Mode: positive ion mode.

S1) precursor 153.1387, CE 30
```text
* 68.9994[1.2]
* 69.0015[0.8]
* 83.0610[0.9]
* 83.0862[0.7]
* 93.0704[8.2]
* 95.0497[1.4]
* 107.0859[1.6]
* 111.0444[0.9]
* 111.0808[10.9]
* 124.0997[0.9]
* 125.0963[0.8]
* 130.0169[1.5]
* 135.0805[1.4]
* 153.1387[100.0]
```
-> Ion formula probably C9H17N2+. Retention time: 5.5 min.

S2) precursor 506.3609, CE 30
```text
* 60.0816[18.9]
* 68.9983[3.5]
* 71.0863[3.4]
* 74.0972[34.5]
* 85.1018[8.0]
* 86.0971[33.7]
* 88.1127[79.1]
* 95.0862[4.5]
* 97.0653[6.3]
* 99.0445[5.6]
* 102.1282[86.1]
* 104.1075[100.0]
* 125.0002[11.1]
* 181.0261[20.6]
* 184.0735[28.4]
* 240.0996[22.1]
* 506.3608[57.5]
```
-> Ion C26H53NO6P+, likely [M+H]+ of C26H52NO6P; structure open. Likely class: Glycerophospholipids. Confidence 0.87. The spectrum may be mixed. Retention time: 5.5 min.
Peak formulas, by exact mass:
- m/z 60.0816 C3H10N+
- m/z 74.0972 C4H12N+
- m/z 85.1018 C6H13+
- m/z 86.0971 C5H12N+
- m/z 88.1127 C5H14N+
- m/z 95.0862 C7H11+
- m/z 97.0653 C6H9O+
- m/z 99.0445 C5H7O2+
- m/z 102.1282 C6H16N+
- m/z 104.1075 C5H14NO+
- m/z 125.0002 C2H6O4P+
- m/z 181.0261 C5H10O5P+
- m/z 184.0735 C5H15NO4P+
- m/z 240.0996 C8H19NO5P+
- m/z 506.3608 C26H53NO6P+ (precursor)

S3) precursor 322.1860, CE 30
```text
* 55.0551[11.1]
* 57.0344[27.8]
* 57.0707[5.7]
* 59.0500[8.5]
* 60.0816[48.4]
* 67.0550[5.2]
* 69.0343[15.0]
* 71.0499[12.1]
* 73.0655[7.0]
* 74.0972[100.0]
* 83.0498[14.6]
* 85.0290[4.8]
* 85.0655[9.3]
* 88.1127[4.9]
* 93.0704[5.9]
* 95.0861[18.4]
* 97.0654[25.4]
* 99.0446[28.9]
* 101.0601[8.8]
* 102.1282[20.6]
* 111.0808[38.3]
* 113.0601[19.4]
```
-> Ion formula probably C14H28NO7+. Confidence 0.76. Retention time: 5.5 min.
Peak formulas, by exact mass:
- m/z 55.0551 C4H7+
- m/z 57.0344 C3H5O+
- m/z 57.0707 C4H9+
- m/z 59.0500 C3H7O+
- m/z 67.0550 C5H7+
- m/z 69.0343 C4H5O+
- m/z 71.0499 C4H7O+
- m/z 73.0655 C4H9O+
- m/z 83.0498 C5H7O+
- m/z 85.0290 C4H5O2+
- m/z 85.0655 C5H9O+
- m/z 93.0704 C7H9+
- m/z 95.0861 C7H11+
- m/z 97.0654 C6H9O+
- m/z 99.0446 C5H7O2+
- m/z 101.0601 C5H9O2+
- m/z 111.0808 C7H11O+
- m/z 113.0601 C6H9O2+

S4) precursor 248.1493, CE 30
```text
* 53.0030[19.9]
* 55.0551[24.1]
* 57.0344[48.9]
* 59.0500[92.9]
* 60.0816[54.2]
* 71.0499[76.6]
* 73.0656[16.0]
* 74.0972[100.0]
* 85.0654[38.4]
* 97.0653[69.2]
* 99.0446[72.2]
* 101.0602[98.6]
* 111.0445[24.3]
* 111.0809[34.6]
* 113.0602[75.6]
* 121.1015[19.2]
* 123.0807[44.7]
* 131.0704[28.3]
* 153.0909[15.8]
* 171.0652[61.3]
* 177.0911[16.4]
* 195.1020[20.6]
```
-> Ion formula probably C11H22NO5+. Confidence 0.87. Retention time: 5.5 min.
Peak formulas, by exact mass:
- m/z 53.0030 C3HO+
- m/z 55.0551 C4H7+
- m/z 57.0344 C3H5O+
- m/z 59.0500 C3H7O+
- m/z 71.0499 C4H7O+
- m/z 73.0656 C4H9O+
- m/z 85.0654 C5H9O+
- m/z 97.0653 C6H9O+
- m/z 99.0446 C5H7O2+
- m/z 101.0602 C5H9O2+
- m/z 111.0445 C6H7O2+
- m/z 111.0809 C7H11O+
- m/z 113.0602 C6H9O2+
- m/z 121.1015 C9H13+
- m/z 123.0807 C8H11O+
- m/z 131.0704 C6H11O3+
- m/z 153.0909 C9H13O2+ (C2H9NO3 lost)
- m/z 171.0652 C8H11O4+ (C3H11NO lost)
- m/z 177.0911 C11H13O2+ (H9NO3 lost)
- m/z 195.1020 C11H15O3+ (2 H2O + NH3 lost)

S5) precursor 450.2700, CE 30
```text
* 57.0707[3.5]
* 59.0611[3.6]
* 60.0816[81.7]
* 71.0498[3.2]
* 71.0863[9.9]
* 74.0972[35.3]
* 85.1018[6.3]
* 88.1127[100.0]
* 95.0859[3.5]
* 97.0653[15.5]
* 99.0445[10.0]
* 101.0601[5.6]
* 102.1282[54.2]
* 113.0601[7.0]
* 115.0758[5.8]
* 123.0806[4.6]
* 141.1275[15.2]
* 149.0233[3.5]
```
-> Ion formula probably C21H40NO9+. The call may need more than this one scan. Confidence 0.75. The spectrum may be mixed. Retention time: 5.5 min.
Peak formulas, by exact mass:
- m/z 71.0863 C5H11+
- m/z 85.1018 C6H13+
- m/z 97.0653 C6H9O+
- m/z 99.0445 C5H7O2+
- m/z 101.0601 C5H9O2+
- m/z 113.0601 C6H9O2+
- m/z 115.0758 C6H11O2+
- m/z 123.0806 C8H11O+
- m/z 141.1275 C9H17O+

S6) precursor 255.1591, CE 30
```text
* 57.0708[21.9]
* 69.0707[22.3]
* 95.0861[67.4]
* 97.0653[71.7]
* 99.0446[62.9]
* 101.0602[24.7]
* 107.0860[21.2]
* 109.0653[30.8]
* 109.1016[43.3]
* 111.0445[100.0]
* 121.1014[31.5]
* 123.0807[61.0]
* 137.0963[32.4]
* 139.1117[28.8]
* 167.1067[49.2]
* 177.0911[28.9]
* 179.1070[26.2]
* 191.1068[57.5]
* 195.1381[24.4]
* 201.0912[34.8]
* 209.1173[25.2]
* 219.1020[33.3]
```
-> Ion C14H23O4+, likely [M+H]+ of C14H22O4; structure open. Confidence 0.78. The spectrum may be mixed. Retention time: 5.6 min.
Peak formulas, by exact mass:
- m/z 57.0708 C4H9+
- m/z 69.0707 C5H9+
- m/z 95.0861 C7H11+
- m/z 97.0653 C6H9O+
- m/z 99.0446 C5H7O2+
- m/z 101.0602 C5H9O2+
- m/z 107.0860 C8H11+
- m/z 109.0653 C7H9O+
- m/z 109.1016 C8H13+
- m/z 111.0445 C6H7O2+
- m/z 121.1014 C9H13+
- m/z 123.0807 C8H11O+
- m/z 137.0963 C9H13O+
- m/z 139.1117 C9H15O+
- m/z 167.1067 C10H15O2+ (C4H8O2 lost)
- m/z 177.0911 C11H13O2+ (C3H10O2 lost)
- m/z 179.1070 C11H15O2+ (C3H8O2 lost)
- m/z 191.1068 C12H15O2+ (C2H8O2 lost)
- m/z 195.1381 C12H19O2+ (C2H4O2 lost)
- m/z 209.1173 C12H17O3+ (C2H6O lost)

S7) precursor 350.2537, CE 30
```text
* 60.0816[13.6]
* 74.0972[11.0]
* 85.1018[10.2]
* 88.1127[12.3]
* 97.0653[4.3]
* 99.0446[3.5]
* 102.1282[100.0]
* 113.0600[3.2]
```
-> Ion formula probably C17H36NO6+. Confidence 0.73. Retention time: 5.6 min.
Peak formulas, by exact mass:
- m/z 85.1018 C6H13+
- m/z 97.0653 C6H9O+

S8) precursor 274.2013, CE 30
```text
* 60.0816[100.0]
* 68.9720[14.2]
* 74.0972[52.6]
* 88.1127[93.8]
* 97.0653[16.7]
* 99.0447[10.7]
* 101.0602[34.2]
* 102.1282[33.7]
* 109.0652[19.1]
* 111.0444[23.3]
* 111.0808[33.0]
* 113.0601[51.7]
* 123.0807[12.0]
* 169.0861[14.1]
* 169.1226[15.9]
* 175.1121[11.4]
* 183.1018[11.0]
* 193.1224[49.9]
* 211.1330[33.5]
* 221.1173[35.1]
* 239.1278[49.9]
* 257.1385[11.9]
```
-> Ion formula probably C14H28NO4+. Confidence 0.85. The spectrum may be mixed. Retention time: 5.6 min.
Peak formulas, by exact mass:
- m/z 97.0653 C6H9O+
- m/z 99.0447 C5H7O2+
- m/z 101.0602 C5H9O2+
- m/z 109.0652 C7H9O+
- m/z 111.0444 C6H7O2+
- m/z 111.0808 C7H11O+
- m/z 113.0601 C6H9O2+
- m/z 123.0807 C8H11O+
- m/z 169.1226 C10H17O2+
- m/z 175.1121 C12H15O+ (C2H13NO3 lost)
- m/z 193.1224 C12H17O2+ (C2H11NO2 lost)
- m/z 211.1330 C12H19O3+ (C2H9NO lost)

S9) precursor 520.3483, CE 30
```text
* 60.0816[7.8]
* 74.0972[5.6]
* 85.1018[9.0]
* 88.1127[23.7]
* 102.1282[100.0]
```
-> Ranked ion formulas (unconfirmed): C26H50NO9+ (score 0.85, explains 87%). Under C26H50NO9+: assigned ions: 102.1282 C6H16N+, 88.1127 C5H14N+, 85.1018 C6H13+, 74.0972 C4H12N+, 60.0816 C3H10N+. Retention time: 5.6 min.

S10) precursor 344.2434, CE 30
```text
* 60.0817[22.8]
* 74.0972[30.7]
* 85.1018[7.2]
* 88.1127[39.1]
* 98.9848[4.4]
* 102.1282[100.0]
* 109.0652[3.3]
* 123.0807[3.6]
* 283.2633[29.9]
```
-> Ion formula probably C18H34NO5+. Confidence 0.81. Retention time: 5.7 min.
Peak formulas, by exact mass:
- m/z 60.0817 C3H10N+
- m/z 74.0972 C4H12N+
- m/z 85.1018 C6H13+
- m/z 88.1127 C5H14N+
- m/z 102.1282 C6H16N+

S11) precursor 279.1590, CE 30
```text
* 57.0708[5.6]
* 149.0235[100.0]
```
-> Ion C16H23O4+, likely [M+H]+ of C16H22O4; structure open. Likely class: Benzene and substituted derivatives. Confidence 0.99. Retention time: 5.7 min.
Structure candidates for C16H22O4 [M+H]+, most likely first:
- 30% Dibutyl phthalate, CCCCOC(=O)c1ccccc1C(=O)OCCCC
- 11% Diisobutyl phthalate, CC(C)COC(=O)c1ccccc1C(=O)OCC(C)C
- 59% none of these
Peak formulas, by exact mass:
- m/z 57.0708 C4H9+
- m/z 149.0235 C8H5O3+

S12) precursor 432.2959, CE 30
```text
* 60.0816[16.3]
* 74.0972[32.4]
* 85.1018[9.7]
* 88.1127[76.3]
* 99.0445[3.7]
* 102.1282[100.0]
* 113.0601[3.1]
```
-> Ion formula probably C22H42NO7+. Confidence 0.50. Retention time: 5.7 min.
Peak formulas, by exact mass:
- m/z 85.1018 C6H13+

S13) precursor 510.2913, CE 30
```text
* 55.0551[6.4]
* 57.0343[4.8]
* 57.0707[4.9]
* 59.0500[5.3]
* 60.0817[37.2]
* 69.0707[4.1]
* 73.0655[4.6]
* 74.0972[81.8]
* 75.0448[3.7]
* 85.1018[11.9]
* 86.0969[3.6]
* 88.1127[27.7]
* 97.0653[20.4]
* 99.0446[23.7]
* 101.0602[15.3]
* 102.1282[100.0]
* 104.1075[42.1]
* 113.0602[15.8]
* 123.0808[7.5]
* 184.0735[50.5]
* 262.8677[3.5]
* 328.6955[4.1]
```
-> Low-mass fragments fit 123.0808 C8H11O+, 113.0602 C6H9O2+, 104.1075 C5H14NO+, 102.1282 C6H16N+, 101.0602 C5H9O2+, 99.0446 C5H7O2+, 97.0653 C6H9O+, 88.1127 C5H14N+, 85.1018 C6H13+, 74.0972 C4H12N+. Retention time: 5.7 min.

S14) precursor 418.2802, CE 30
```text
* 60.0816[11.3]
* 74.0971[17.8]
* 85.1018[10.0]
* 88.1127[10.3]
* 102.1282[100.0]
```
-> Ranked ion formulas (unconfirmed): C21H40NO7+ (score 0.88, explains 84%). Under C21H40NO7+: fragments: 102.1282 C6H16N+, 88.1127 C5H14N+, 85.1018 C6H13+, 74.0971 C4H12N+, 60.0816 C3H10N+. Retention time: 5.8 min.

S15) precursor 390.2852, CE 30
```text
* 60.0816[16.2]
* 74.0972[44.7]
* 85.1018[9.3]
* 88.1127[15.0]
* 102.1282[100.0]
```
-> Ranked ion formulas (unconfirmed): C20H40NO6+ (score 0.88, explains 82%). Under C20H40NO6+: peaks explained: 102.1282 C6H16N+, 88.1127 C5H14N+, 85.1018 C6H13+, 74.0972 C4H12N+, 60.0816 C3H10N+. The spectrum may be mixed. Retention time: 5.8 min.

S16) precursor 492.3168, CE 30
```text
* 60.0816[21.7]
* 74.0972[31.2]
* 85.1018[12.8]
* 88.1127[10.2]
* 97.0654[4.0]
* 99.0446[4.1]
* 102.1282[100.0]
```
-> Ranked ion formulas (unconfirmed): C24H46NO9+ (score 0.82, explains 82%). Under C24H46NO9+: peaks explained: 99.0446 C5H7O2+, 85.1018 C6H13+. Retention time: 5.8 min.

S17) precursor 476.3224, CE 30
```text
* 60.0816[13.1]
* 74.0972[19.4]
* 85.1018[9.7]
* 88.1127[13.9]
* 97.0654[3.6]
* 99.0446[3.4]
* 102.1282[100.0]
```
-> Ranked ion formulas (unconfirmed): C24H46NO8+ (score 0.86, explains 85%). Under C24H46NO8+: assigned ions: 102.1282 C6H16N+, 88.1127 C5H14N+, 85.1018 C6H13+, 74.0972 C4H12N+, 60.0816 C3H10N+. Retention time: 5.8 min.

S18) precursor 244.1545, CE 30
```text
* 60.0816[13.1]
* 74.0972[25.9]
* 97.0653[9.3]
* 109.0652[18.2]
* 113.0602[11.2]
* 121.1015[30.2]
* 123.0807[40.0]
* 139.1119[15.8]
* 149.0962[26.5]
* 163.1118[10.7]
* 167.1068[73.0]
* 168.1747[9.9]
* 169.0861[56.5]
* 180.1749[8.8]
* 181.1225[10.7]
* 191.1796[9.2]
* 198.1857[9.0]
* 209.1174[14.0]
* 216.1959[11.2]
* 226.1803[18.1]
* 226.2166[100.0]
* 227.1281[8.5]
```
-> Composition C12H22NO4+; not identified further. Confidence 1.00. Retention time: 5.8 min.
Peak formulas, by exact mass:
- m/z 97.0653 C6H9O+
- m/z 109.0652 C7H9O+
- m/z 113.0602 C6H9O2+
- m/z 121.1015 C9H13+
- m/z 123.0807 C8H11O+
- m/z 139.1119 C9H15O+
- m/z 149.0962 C10H13O+ (C2H9NO3 lost)
- m/z 163.1118 C11H15O+ (CH7NO3 lost)
- m/z 167.1068 C10H15O2+ (C2H7NO2 lost)
- m/z 169.0861 C9H13O3+ (C3H9NO lost)
- m/z 181.1225 C11H17O2+ (CH5NO2 lost)
- m/z 209.1174 C12H17O3+ (H2O + NH3 lost)
- m/z 227.1281 C12H19O4+ (NH3 lost)

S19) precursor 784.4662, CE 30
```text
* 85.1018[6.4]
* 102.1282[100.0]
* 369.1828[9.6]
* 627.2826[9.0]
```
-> Low-mass fragments fit 102.1282 C6H16N+, 85.1018 C6H13+. Retention time: 5.8 min.

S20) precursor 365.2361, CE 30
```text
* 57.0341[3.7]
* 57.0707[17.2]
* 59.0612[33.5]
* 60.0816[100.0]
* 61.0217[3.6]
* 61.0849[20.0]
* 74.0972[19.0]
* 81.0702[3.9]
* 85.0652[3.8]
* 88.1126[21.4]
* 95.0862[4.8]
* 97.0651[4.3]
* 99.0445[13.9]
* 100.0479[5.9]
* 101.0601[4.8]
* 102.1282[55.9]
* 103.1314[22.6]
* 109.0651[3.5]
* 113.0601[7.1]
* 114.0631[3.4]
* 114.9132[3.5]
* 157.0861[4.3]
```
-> Ion formula probably C17H34NO7+. What was isolated is the M+1 isotope of that ion. Confidence 0.87. Retention time: 5.8 min.

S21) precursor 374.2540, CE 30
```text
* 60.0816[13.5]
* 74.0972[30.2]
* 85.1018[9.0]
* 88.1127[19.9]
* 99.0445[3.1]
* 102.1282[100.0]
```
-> Ion formula probably C19H36NO6+. Confidence 0.62. Retention time: 5.8 min.
Peak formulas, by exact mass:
- m/z 60.0816 C3H10N+
- m/z 74.0972 C4H12N+
- m/z 85.1018 C6H13+
- m/z 88.1127 C5H14N+
- m/z 102.1282 C6H16N+

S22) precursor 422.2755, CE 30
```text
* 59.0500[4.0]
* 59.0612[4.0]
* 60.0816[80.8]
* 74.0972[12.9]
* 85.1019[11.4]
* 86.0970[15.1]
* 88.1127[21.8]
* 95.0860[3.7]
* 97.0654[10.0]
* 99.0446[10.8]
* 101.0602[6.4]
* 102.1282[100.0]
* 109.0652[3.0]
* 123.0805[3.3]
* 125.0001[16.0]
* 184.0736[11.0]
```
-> Low-mass fragments fit 102.1282 C6H16N+, 101.0602 C5H9O2+, 99.0446 C5H7O2+, 97.0654 C6H9O+, 88.1127 C5H14N+, 86.0970 C5H12N+, 85.1019 C6H13+, 74.0972 C4H12N+. The spectrum may be mixed. Retention time: 5.8 min.

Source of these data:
Organism: Homo sapiens
Acquired on: Thermo Q Exactive Orbitrap
Strain: MiaPaCa-2
Extract: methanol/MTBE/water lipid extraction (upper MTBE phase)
Material: pancreatic cancer cells
This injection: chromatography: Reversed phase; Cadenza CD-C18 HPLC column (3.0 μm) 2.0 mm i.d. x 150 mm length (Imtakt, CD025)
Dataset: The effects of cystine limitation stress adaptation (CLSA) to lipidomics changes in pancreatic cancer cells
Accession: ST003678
